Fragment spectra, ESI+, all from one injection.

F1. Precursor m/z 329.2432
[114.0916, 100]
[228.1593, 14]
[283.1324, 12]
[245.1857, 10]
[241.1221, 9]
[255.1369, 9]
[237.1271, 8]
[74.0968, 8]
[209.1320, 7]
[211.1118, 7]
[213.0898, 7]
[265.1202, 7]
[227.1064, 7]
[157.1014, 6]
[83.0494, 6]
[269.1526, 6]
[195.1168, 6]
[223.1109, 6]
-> Best ion formula, uncertain: C17H33N2O4+. RT 299 s.
Peak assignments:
  245.1857: C12H25N2O3+ (loss of C5H8O)
  228.1593: C12H22NO3+
  157.1014: C12H13+
  114.0916: C6H12NO+
  83.0494: C5H7O+
  74.0968: C4H12N+

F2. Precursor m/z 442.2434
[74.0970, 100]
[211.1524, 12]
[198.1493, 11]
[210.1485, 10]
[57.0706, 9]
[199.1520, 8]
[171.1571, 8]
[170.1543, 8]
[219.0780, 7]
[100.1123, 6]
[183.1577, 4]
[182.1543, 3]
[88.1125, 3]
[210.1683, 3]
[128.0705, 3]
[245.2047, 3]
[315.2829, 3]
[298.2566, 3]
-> Small ions: 170.1543 C10H20NO+, 100.1123 C6H14N+, 74.0970 C4H12N+. RT 313 s.

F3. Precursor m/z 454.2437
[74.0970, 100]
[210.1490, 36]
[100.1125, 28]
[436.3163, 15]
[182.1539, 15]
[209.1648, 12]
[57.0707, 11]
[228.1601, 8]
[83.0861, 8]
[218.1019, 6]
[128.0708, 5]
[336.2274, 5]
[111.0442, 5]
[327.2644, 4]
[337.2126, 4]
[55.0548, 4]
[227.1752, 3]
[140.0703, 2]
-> Small ions: 128.0708 C6H10NO2+, 100.1125 C6H14N+, 83.0861 C6H11+, 74.0970 C4H12N+. RT 325 s.

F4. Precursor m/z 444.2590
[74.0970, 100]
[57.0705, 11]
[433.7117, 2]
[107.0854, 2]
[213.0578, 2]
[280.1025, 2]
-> Candidate ion formulas, none certain: C22H38NO8+ (score 0.65, explains 75%). Small ions: 74.0970 C4H12N+. RT 331 s.

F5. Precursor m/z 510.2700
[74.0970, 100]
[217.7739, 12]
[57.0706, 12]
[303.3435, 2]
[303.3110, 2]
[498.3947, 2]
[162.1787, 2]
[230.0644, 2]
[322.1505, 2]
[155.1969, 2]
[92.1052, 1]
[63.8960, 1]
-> Candidate ion formulas, none certain: C26H40NO9+ (score 0.21, explains 44%). Small ions: 74.0970 C4H12N+. RT 335 s.

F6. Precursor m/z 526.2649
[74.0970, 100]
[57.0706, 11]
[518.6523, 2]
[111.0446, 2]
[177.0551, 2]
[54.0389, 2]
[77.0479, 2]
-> Candidate ion formulas, none certain: C26H40NO10+ (score 0.60, explains 64%). Small ions: 74.0970 C4H12N+. RT 337 s.

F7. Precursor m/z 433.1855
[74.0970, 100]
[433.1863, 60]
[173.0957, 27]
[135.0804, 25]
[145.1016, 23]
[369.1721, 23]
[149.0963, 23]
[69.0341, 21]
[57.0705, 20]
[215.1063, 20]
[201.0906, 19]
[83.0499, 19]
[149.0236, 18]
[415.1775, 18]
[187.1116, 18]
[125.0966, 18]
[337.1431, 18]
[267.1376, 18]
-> C23H29O8+; most likely C23H28O8 as [M+H]+. No structure assigned. RT 339 s.
Peak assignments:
  433.1863: C23H29O8+ (precursor)
  267.1376: C18H19O2+
  215.1063: C14H15O2+
  201.0906: C13H13O2+
  187.1116: C13H15O+
  173.0957: C12H13O+
  149.0963: C10H13O+
  149.0236: C8H5O3+
  145.1016: C11H13+
  135.0804: C9H11O+
  125.0966: C8H13O+
  83.0499: C5H7O+
  69.0341: C4H5O+
  57.0705: C4H9+
Ranked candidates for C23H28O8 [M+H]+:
  45% Salvinorin A, COC(=O)C1CC(OC(C)=O)C(=O)C2C1(C)CCC1C(=O)OC(c3ccoc3)CC12C
  6% CC(=O)OC1C2OC(=O)C3c4ccoc4CC(C32)C(C)(C=O)C12OC(C)(O)CC2(C)C
  5% sethukarailide, C=C(C)C1CCC2(O)C(=O)OC(CC(C)=Cc3cc(C(=O)OC)c(o3)C1)C2OC(C)=O
  44% other

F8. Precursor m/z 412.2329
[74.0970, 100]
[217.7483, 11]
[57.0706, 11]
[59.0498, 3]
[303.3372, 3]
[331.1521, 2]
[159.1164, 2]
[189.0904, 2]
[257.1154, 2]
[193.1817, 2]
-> Best ion formula, uncertain: C21H34NO7+. RT 341 s.
Peak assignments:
  74.0970: C4H12N+
  57.0706: C4H9+

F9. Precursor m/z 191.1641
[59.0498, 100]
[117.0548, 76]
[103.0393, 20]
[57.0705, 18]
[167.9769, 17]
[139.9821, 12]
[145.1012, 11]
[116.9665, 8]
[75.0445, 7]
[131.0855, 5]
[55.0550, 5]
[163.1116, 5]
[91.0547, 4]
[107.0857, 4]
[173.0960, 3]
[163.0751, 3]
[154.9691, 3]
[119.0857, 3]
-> C10H23O3+; most likely C10H22O3 as [M+H]+. No structure assigned. RT 358 s.

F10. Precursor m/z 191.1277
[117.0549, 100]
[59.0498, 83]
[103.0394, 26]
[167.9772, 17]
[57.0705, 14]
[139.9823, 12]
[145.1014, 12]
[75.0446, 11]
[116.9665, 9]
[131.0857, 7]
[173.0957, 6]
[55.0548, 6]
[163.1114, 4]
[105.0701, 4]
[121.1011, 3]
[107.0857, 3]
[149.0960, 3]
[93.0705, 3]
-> C9H19O4+; most likely C9H18O4 as [M+H]+. No structure assigned. RT 359 s.
Peak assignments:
  117.0549: C5H9O3+ (loss of C4H10O)
  103.0394: C4H7O3+ (loss of C5H12O)
  75.0446: C3H7O2+
  59.0498: C3H7O+
  57.0705: C4H9+
  55.0548: C4H7+

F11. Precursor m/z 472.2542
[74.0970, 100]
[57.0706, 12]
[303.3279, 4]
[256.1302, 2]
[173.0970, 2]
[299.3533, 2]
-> Candidate ion formulas, none certain: C23H38NO9+ (score 0.33, explains 58%). Small ions: 74.0970 C4H12N+. RT 366 s.

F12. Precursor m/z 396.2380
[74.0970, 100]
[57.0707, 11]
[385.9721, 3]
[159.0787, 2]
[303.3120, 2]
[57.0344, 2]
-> Best ion formula, uncertain: C21H34NO6+. RT 395 s.
Peak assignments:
  74.0970: C4H12N+
  57.0707: C4H9+

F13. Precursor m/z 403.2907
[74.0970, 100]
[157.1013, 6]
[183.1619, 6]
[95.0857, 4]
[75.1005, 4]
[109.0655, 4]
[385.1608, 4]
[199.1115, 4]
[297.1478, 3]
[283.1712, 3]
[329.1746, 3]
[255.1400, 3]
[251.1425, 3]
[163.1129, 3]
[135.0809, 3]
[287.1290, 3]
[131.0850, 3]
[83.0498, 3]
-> Small ions: 157.1013 C12H13+, 74.0970 C4H12N+. RT 420 s.

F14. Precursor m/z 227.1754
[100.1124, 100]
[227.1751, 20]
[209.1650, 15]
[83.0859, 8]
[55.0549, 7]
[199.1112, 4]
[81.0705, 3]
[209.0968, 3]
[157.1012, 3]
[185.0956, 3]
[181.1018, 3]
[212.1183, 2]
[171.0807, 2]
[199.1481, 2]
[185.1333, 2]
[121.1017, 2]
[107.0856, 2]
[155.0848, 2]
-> C12H23N2O2+; most likely C12H22N2O2 as [M+H]+. No structure assigned. RT 424 s.
Peak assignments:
  227.1751: C12H23N2O2+ (precursor)
  209.1650: C12H21N2O+ (loss of H2O)
  100.1124: C6H14N+
  83.0859: C6H11+
  55.0549: C4H7+
Ranked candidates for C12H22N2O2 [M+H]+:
  36% 1,8-diazacyclotetradecane-2,7-dione, O=C1CCCCC(=O)NCCCCCCN1
  64% other

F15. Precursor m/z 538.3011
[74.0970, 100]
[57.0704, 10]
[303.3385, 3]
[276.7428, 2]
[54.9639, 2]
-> Candidate ion formulas, none certain: C28H44NO9+ (score 0.63, explains 74%). Small ions: 74.0970 C4H12N+, 57.0704 C4H9+. RT 425 s.

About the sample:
Source given for the study: environmental samples
Instrument: Q Exactive
Material: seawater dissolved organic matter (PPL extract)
Method: LC-MS/MS positive mode, Q Exactive
Setting: shipboard incubation experiment
Dataset: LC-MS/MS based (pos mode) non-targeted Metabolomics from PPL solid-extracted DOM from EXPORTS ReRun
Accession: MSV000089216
